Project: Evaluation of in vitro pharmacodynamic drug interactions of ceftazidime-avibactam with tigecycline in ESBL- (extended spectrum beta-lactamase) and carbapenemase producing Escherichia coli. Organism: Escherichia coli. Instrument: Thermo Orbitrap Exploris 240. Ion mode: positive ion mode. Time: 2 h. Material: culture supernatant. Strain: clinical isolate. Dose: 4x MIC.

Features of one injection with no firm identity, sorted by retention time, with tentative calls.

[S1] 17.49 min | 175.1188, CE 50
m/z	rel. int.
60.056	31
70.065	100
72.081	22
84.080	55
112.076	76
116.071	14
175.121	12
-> [M+H]+ of C6H14N4O2, probably Arginine, NC(N)=NCCCC(N)C(=O)O. Likely class: Carboxylic acids and derivatives. Confidence 0.79. The spectrum may be mixed.
Annotated peaks: 175.121 C6H15N4O2+ precursor; 116.071 C5H10NO2+ (CH5N3 lost); 84.080 C5H10N+ (CH5N3O2 lost); 72.081 C4H10N+; 70.065 C4H8N+
Structure candidates for C6H14N4O2 [M+H]+, most likely first: Arginine, NC(N)=NCCCC(N)C(=O)O, p=0.79; not listed, p=0.21

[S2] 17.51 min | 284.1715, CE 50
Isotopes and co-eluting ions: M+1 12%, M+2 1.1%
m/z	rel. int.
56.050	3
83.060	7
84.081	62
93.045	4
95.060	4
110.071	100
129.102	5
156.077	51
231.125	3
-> Likely lysylhistidine, NCCCCC(N)C(=O)NC(Cc1cnc[nH]1)C(=O)O or a close isomer (C12H21N5O3, [M+H]+). Likely class: Carboxylic acids and derivatives. Confidence 0.72.
Annotated peaks: 156.077 C6H10N3O2+; 129.102 C6H13N2O+; 110.071 C5H8N3+; 84.081 C5H10N+; 83.060 C4H7N2+
Structure candidates for C12H21N5O3 [M+H]+, most likely first: lysylhistidine, NCCCCC(N)C(=O)NC(Cc1cnc[nH]1)C(=O)O, p=0.72; not listed, p=0.28

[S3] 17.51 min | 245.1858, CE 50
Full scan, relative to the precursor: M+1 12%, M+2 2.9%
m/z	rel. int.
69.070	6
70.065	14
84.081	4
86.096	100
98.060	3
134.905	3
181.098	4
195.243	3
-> Tentatively H-Leu-Ile-OH, CCC(C)C(NC(=O)C(N)CC(C)C)C(=O)O or a related isomer (C12H24N2O3, [M+H]+). Likely class: Carboxylic acids and derivatives. Confidence 0.58.
Annotated peaks: 86.096 C5H12N+; 70.065 C4H8N+; 69.070 C5H9+

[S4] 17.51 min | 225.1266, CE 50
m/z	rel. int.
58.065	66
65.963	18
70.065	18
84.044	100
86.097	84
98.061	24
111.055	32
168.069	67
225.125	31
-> Fragments with one fitting formula: 86.097 C5H12N+, 58.065 C3H8N+. Commonly read as 86.097 (leucine or isoleucine immonium), though other structures fit. The spectrum may be mixed.

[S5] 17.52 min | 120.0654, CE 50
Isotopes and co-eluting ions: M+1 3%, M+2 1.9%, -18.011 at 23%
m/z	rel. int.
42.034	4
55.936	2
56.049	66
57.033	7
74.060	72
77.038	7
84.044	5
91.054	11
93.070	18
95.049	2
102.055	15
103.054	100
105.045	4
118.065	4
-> Composition C4H10NO3+; not identified further. Likely class: Carboxylic acids and derivatives. Confidence 1.00.
Annotated peaks: 102.055 C4H8NO2+ (H2O lost); 84.044 C4H6NO+ (2 H2O lost); 74.060 C3H8NO+ (CH2O2 lost); 57.033 C3H5O+ (CH5NO2 lost); 56.049 C3H6N+ (CH2O2 + H2O lost); 42.034 C2H4N+ (C2H6O3 lost)

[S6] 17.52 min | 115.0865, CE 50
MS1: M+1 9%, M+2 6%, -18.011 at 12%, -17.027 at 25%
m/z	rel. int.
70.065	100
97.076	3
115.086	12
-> Composition C5H11N2O+; not identified further. Likely class: Carboxylic acids and derivatives. Confidence 1.00.
Annotated peaks: 115.086 C5H11N2O+ precursor; 70.065 C4H8N+ (CH3NO lost)
Structure candidates, most likely first: Ornithine, NCCCC(N)C(=O)O as [M+H-H2O]+, p=0.30; prolinamide, NC(=O)C1CCCN1 as [M+H]+, p=0.08; 3-aminopiperidin-2-one, NC1CCCNC1=O as [M+H]+, p=0.04; not listed, p=0.58

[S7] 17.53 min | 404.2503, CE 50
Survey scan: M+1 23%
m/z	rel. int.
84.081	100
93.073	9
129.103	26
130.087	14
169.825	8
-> Tentatively lysylglutamyllysine, NCCCCC(N)C(=O)NC(CCC(=O)O)C(=O)NC(CCCCN)C(=O)O or a related isomer (C17H33N5O6, [M+H]+). Likely class: Polypeptides. Confidence 0.63.
Annotated peaks: 130.087 C6H12NO2+; 129.103 C6H13N2O+; 84.081 C5H10N+
Structure candidates for C17H33N5O6 [M+H]+, most likely first: lysylglutamyllysine, NCCCCC(N)C(=O)NC(CCC(=O)O)C(=O)NC(CCCCN)C(=O)O, p=0.63; glutamyllysyllysine, NCCCCC(NC(=O)C(CCCCN)NC(=O)C(N)CCC(=O)O)C(=O)O, p=0.04; not listed, p=0.33

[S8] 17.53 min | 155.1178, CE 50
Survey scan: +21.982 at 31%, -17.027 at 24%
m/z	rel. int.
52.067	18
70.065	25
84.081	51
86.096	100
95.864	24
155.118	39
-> Ion C8H15N2O+, likely [M+H]+ of C8H14N2O; structure open. Confidence 0.80.
Annotated peaks: 155.118 C8H15N2O+ precursor; 86.096 C5H12N+ (C3H3NO lost); 84.081 C5H10N+ (C3H5NO lost); 70.065 C4H8N+ (C4H7NO lost)
Structure candidates for C8H15N2O [M]+, most likely first: C[N+]12CCCC1C(=O)NCC2, p=0.15; not listed, p=0.85

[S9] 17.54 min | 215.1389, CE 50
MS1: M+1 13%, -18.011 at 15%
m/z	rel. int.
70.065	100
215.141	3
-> Likely H-Pro-Val-OH, CC(C)C(NC(=O)C1CCCN1)C(=O)O or a close isomer (C10H18N2O3, [M+H]+). Likely class: Carboxylic acids and derivatives. Confidence 0.78.
Annotated peaks: 215.141 C10H19N2O3+ precursor; 70.065 C4H8N+
Structure candidates for C10H18N2O3 [M+H]+, most likely first: H-Pro-Val-OH, CC(C)C(NC(=O)C1CCCN1)C(=O)O, p=0.78; not listed, p=0.22

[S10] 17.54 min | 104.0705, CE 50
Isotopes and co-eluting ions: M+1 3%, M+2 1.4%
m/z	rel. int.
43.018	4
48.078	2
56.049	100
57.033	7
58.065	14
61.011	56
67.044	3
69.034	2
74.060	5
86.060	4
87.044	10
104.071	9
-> Ion C4H10NO2+, likely [M+H]+ of C4H9NO2; structure open. Confidence 0.86.
Annotated peaks: 104.071 C4H10NO2+ precursor; 87.044 C4H7O2+ (NH3 lost); 74.060 C3H8NO+ (CH2O lost); 58.065 C3H8N+ (CH2O2 lost); 57.033 C3H5O+ (CH5NO lost); 56.049 C3H6N+ (CH4O2 lost)
Structure candidates for C4H9NO2 [M+H]+, most likely first: (3-aminooxetan-3-yl)methanol, NC1(CO)COC1, p=0.11; not listed, p=0.89

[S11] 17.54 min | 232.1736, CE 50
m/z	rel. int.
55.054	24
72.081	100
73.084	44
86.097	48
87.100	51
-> Tentatively ValylIsoleucine, CCC(C)C(NC(=O)C(N)C(C)C)C(=O)O or a related isomer (C11H22N2O3, [M+H]+). Likely class: Carboxylic acids and derivatives. The selected precursor is its M+1 isotope peak. Confidence 0.51.

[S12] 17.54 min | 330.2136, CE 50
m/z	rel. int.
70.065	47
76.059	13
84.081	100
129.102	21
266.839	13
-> Ion C14H28N5O4+, likely [M+H]+ of C14H27N5O4; structure open. Confidence 0.77.
Annotated peaks: 129.102 C6H13N2O+; 84.081 C5H10N+; 70.065 C4H8N+

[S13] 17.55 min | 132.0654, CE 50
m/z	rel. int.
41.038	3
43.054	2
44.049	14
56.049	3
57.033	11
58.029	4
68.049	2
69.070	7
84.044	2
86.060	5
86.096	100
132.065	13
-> Composition C5H10NO3+; not identified further. Much of the strong signal is not assigned to this ion. The spectrum may be mixed.

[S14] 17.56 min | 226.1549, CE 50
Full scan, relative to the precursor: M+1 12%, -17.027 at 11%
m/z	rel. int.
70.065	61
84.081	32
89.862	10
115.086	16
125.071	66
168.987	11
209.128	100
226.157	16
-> Ion C11H20N3O2+, likely [M+H]+ of C11H19N3O2; structure open. Likely class: Carboxylic acids and derivatives. Confidence 0.80.
Annotated peaks: 226.157 C11H20N3O2+ precursor; 209.128 C11H17N2O2+ (NH3 lost); 125.071 C6H9N2O+; 115.086 C5H11N2O+; 84.081 C5H10N+; 70.065 C4H8N+
Structure candidates for C11H19N3O2 [M+H]+, most likely first: NCCCCC1NC(=O)C2CCCN2C1=O, p=0.30; not listed, p=0.70

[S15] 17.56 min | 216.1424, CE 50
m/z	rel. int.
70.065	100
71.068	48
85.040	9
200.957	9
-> Ion C10H19N2O3+, likely [M+H]+ of C10H18N2O3; structure open. Likely class: Carboxylic acids and derivatives. The selected precursor is its M+1 isotope peak. Confidence 0.93.
